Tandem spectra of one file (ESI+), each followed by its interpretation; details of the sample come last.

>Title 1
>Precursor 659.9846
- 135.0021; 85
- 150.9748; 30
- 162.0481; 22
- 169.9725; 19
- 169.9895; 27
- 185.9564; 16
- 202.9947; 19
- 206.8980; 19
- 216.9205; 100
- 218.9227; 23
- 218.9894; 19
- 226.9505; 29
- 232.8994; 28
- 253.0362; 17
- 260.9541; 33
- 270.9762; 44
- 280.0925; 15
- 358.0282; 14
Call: Reads as inorganic or metal-containing ion. A better scan would help confirm this. Elutes at 0.3 min.

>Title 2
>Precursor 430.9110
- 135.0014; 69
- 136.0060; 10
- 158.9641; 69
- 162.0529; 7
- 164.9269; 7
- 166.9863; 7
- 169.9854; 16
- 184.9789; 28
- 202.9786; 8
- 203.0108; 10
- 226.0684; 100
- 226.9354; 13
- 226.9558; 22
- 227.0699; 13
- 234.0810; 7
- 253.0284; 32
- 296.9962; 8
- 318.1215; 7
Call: Reads as inorganic or metal-containing ion. A better scan would help confirm this. Elutes at 0.3 min.

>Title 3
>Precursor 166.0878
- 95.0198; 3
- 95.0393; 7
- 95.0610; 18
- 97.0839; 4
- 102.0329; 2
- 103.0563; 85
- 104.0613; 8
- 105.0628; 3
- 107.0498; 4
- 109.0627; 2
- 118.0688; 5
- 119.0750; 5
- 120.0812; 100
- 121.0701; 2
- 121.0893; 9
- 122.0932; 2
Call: Tentative composition C9H12NO2+. A better scan would help confirm this. Elutes at 1.0 min.
Peaks: 120.0812 C8H10N+; 107.0498 C7H7O+; 103.0563 C8H7+
Candidates for C9H11NO2 [M+H]+, with the chance of each: Phenylalanine, NC(Cc1ccccc1)C(=O)O, p=0.07; Atrolactamide, CC(O)(C(N)=O)c1ccccc1, p=0.03; other, p=0.90

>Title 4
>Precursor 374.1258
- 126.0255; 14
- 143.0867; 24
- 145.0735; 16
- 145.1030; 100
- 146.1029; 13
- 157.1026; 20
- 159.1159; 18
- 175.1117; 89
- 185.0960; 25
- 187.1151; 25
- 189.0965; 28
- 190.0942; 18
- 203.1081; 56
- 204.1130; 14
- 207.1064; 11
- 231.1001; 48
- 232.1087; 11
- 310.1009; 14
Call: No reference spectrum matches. No confident formula. Elutes at 1.3 min.

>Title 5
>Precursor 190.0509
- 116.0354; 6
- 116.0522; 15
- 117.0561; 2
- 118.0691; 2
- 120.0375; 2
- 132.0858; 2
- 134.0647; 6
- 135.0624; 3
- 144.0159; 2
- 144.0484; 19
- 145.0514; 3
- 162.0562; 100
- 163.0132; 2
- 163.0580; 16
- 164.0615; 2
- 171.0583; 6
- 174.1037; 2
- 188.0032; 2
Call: Ion C10H8NO3+, likely [M+H]+ of C10H7NO3; structure open. A better scan would help confirm this. Elutes at 1.6 min.
Peaks: 162.0562 C9H8NO2+
Candidates for C10H7NO3 [M+H]+, with the chance of each: Kynurenic acid, O=C(O)c1cc(=O)c2ccccc2[nH]1, p=0.25; 8-hydroxy-2-quinolinecarboxylic acid, O=C(O)c1ccc2cccc(O)c2n1, p=0.07; other, p=0.68

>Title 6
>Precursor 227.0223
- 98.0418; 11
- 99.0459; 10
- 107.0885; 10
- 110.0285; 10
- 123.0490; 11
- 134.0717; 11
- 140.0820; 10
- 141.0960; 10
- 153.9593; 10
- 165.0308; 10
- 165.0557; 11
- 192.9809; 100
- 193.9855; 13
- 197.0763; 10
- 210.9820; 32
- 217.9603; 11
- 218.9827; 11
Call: Reads as inorganic or metal-containing ion. A better scan would help confirm this. Elutes at 2.5 min.

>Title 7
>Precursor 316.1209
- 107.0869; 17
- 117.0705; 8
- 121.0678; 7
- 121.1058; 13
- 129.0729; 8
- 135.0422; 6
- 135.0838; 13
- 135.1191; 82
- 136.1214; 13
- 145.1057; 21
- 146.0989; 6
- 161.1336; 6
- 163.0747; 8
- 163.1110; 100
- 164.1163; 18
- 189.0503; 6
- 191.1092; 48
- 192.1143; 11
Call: Tentative composition C14H22NO5S+. This ion alone may not settle the call. Elutes at 2.8 min.
Peaks: 163.1110 C11H15O+; 163.0747 C10H11O2+; 161.1336 C12H17+; 146.0989 C7H16NS+; 145.1057 C8H17S+; 135.0838 C6H15OS+; 129.0729 C7H13S+; 121.0678 C5H13OS+; 117.0705 C9H9+; 107.0869 C8H11+

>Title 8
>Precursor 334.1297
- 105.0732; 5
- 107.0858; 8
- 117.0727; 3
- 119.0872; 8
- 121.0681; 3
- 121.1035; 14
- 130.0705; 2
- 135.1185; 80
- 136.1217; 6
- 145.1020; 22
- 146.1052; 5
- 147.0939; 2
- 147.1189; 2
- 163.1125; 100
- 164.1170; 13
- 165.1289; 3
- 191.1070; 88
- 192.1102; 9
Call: Tentative composition C14H24NO6S+. Elutes at 2.9 min.
Peaks: 191.1070 C12H15O2+; 163.1125 C11H15O+; 145.1020 C11H13+; 135.1185 C10H15+; 119.0872 C9H11+; 107.0858 C8H11+; 105.0732 C5H13S+

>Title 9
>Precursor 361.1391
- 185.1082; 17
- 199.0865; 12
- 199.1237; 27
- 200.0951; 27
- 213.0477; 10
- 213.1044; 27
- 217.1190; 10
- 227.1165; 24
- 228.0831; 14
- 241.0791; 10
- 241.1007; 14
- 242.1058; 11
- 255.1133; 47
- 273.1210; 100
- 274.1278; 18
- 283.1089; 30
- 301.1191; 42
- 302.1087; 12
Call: Ion C18H21N2O6+, likely [M+H]+ of C18H20N2O6; structure open. Elutes at 3.1 min.
Peaks: 301.1191 C16H17N2O4+; 283.1089 C16H15N2O3+; 255.1133 C15H15N2O2+; 241.0791 C17H9N2+; 228.0831 C17H10N+; 227.1165 C14H15N2O+; 213.1044 C13H13N2O+; 199.1237 C13H15N2+; 199.0865 C12H11N2O+; 185.1082 C12H13N2+

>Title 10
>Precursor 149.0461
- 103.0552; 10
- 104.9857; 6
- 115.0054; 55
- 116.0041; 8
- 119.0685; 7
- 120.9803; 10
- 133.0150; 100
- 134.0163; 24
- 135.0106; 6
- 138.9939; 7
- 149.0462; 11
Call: Tentative composition C6H13S2+. A better scan would help confirm this. Elutes at 3.1 min.

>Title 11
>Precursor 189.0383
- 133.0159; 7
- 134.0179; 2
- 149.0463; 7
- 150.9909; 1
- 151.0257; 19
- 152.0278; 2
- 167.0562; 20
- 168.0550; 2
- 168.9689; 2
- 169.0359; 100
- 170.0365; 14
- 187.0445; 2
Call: Tentative composition C5H10NaO6+. This ion alone may not settle the call. Much of the strong signal is not assigned to this ion. Elutes at 3.1 min.

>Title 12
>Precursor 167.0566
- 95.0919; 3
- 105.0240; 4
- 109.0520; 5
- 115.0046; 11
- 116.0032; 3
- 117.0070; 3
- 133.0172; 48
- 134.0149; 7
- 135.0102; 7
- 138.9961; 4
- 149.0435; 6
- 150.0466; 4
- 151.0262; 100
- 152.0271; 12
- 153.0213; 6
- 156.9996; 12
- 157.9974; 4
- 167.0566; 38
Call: Tentative composition C5H11O6+. A better scan would help confirm this. Much of the strong signal is not assigned to this ion. Elutes at 3.1 min.

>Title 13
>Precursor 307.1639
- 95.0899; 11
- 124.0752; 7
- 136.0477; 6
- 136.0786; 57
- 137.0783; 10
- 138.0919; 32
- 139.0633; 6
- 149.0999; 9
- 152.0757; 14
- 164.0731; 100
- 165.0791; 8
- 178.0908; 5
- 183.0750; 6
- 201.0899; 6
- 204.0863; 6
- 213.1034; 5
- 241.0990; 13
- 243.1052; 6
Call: The ion is C16H23N2O4+. A better scan would help confirm this. Much of the strong signal is not assigned to this ion. Elutes at 3.3 min.

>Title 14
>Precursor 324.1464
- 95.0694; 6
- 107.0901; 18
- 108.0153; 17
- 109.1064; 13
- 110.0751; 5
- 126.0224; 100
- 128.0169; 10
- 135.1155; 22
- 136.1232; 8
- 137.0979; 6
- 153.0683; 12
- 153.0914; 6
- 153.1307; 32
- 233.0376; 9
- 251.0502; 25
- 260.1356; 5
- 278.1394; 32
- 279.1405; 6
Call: Ion C13H26NO6S+, likely [M+H]+ of C13H25NO6S; structure open. Class: Fatty Acyls. A better scan would help confirm this. Elutes at 3.4 min.
Peaks: 278.1394 C12H24NO4S+; 153.0914 C9H13O2+; 137.0979 C9H13O+; 135.1155 C10H15+; 128.0169 C5H6NOS+; 126.0224 C2H8NO3S+
Candidates for C13H25NO6S [M+H]+, with the chance of each: O=C(O)CCCCCCCCCC(=O)NCCS(=O)(=O)O (in silico), p=0.17; other, p=0.83

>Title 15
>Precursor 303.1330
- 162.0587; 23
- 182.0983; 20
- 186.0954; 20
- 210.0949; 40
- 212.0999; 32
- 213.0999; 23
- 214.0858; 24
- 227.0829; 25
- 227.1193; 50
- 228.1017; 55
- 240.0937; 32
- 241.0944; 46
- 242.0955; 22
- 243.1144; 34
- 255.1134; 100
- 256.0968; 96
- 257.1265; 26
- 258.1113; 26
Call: Tentative composition C16H19N2O4+. Elutes at 3.4 min.
Peaks: 258.1113 C15H16NO3+; 257.1265 C15H17N2O2+; 256.0968 C15H14NO3+; 255.1134 C15H15N2O2+; 243.1144 C14H15N2O2+; 228.1017 C14H14NO2+; 227.1193 C14H15N2O+; 227.0829 C13H11N2O2+; 214.0858 C13H12NO2+; 182.0983 C13H12N+

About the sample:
Source given for the study: animalia
MS platform: maXis
Preparation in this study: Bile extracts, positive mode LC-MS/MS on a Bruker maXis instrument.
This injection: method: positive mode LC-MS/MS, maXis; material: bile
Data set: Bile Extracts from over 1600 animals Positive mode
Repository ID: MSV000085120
